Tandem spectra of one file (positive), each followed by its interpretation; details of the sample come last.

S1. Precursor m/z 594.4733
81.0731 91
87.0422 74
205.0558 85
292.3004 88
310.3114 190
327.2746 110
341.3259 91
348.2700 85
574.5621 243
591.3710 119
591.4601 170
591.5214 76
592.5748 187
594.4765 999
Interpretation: Ion formula probably C35H64NO6+. RT = 615 s

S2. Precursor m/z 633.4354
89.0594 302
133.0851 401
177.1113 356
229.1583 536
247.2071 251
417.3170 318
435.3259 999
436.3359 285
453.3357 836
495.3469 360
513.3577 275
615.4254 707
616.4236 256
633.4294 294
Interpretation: Ion formula probably C37H61O8+. RT = 365 s

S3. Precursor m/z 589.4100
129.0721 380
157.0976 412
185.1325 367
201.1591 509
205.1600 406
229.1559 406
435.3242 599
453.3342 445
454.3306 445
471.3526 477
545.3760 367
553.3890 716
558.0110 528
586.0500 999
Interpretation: Composition C35H57O7+; not identified further. Much of the strong signal is not assigned to this ion. RT = 317 s

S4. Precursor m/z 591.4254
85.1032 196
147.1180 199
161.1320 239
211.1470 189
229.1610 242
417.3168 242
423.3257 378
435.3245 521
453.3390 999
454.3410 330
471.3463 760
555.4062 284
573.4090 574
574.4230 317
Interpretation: Composition C35H59O7+; not identified further. A better scan would help confirm this. Much of the strong signal is not assigned to this ion. RT = 323 s

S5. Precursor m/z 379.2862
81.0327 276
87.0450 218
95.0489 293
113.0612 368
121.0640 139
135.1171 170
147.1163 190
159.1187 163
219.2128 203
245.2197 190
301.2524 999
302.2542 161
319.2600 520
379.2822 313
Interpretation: Composition C23H39O4+; not identified further. A better scan would help confirm this. RT = 428 s

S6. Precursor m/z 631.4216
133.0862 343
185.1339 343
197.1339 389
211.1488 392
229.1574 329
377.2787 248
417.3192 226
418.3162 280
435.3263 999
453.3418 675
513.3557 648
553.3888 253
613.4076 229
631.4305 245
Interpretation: Composition C37H59O8+; not identified further. RT = 356 s

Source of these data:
Source: Homo sapiens
MS platform: maXis impact HD
Preparation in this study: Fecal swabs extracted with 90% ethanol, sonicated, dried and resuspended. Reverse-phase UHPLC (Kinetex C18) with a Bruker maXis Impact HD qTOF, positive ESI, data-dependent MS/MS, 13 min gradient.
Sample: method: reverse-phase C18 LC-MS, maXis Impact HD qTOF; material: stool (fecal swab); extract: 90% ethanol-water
Data set: American Gut Phase 1 - Metabolomics
